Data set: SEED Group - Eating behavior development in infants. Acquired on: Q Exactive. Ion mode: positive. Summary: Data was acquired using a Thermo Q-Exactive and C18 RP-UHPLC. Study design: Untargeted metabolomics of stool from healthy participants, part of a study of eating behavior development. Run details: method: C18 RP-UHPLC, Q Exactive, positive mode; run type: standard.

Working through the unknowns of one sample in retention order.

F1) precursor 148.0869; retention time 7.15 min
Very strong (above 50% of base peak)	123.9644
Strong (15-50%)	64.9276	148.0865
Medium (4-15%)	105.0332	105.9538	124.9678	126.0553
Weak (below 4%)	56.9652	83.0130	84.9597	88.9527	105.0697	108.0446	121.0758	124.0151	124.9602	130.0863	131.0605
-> Ion formula probably C8H10N3+. This scan alone may not settle the call. Much of the strong signal is not assigned to this ion.

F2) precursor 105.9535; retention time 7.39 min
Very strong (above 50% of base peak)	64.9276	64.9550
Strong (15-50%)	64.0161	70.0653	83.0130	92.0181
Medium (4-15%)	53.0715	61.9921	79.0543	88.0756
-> Formula: undetermined. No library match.

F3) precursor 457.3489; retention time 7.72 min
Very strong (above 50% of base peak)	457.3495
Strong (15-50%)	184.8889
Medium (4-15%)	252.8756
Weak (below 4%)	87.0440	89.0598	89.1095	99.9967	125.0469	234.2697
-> Ion formula C24H50NaO6+; adduct and structure open. This ion alone may not settle the call.

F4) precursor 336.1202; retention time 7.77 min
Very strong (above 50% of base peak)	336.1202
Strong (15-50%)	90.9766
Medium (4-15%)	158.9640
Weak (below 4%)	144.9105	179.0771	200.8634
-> Ion formula C18H19NNaO4+; adduct and structure open. This ion alone may not settle the call.

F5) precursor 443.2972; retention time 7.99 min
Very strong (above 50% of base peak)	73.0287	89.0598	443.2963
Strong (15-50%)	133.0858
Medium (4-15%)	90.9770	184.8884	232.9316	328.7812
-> Low-mass fragments fit 89.0598 C4H9O2+, 73.0287 C3H5O2+. Commonly read as 89.0598 (polyethylene glycol unit), though other structures fit. Ranked ion formulas (unconfirmed): C22H44NaO7+, score 0.26. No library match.

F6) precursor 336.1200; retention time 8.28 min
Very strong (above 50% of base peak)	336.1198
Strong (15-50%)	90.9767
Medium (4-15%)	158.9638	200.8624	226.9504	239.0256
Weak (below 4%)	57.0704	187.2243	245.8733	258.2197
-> Ion formula C18H19NNaO4+; adduct and structure open. This ion alone may not settle the call.

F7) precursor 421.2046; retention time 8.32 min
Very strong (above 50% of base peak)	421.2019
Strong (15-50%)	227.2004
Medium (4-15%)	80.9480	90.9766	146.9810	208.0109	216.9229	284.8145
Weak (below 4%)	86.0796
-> Ion formula probably C17H34NaO10+. This ion alone may not settle the call.

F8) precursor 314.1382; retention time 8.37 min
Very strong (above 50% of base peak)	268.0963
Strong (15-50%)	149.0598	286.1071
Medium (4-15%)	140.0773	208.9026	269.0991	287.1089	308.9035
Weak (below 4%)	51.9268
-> Likely Coumarin 314, CCOC(=O)c1cc2cc3c4c(c2oc1=O)CCCN4CCC3 or a close isomer (C18H19NO4, [M+H]+). Estimated probability 0.84.
Peak formulas, by exact mass: 149.0598 = C9H9O2+; 268.0963 = C16H14NO3+ loss of C2H6O; 286.1071 = C16H16NO4+ loss of C2H4
Structure candidates for C18H19NO4 [M+H]+, most likely first: Coumarin 314, CCOC(=O)c1cc2cc3c4c(c2oc1=O)CCCN4CCC3: 47%; something else: 53%

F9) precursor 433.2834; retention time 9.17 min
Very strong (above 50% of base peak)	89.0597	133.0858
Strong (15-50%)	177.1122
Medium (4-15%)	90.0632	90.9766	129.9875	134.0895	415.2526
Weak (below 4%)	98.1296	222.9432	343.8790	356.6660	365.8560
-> Tentatively Nonaethylene glycol, OCCOCCOCCOCCOCCOCCOCCOCCOCCO (C18H38O10, [M+NH4]+). What was isolated is the M+1 isotope of that ion. Estimated probability 0.65.

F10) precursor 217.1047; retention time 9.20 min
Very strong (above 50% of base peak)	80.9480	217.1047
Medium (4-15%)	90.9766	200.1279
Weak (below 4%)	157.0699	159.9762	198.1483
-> Reads as inorganic or metal-containing ion. Estimated probability 0.80.

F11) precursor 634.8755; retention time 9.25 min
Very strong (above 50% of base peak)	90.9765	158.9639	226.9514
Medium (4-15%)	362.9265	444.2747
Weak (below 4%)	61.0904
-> Reads as inorganic or metal-containing ion. Estimated probability 0.80.

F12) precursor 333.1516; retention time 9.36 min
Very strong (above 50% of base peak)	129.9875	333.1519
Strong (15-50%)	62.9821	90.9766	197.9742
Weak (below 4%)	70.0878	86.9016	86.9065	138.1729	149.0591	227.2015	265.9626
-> Ranked ion formulas (unconfirmed): C19H25O3S+, score 0.10. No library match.

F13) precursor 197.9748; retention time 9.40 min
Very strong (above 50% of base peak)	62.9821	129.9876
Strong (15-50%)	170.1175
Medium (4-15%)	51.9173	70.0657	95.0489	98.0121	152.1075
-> Reads as inorganic or metal-containing ion. Estimated probability 0.80.

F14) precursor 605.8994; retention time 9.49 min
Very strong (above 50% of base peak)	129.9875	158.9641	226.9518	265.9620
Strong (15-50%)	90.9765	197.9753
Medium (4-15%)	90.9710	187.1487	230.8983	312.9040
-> Reads as inorganic or metal-containing ion. Estimated probability 0.80.
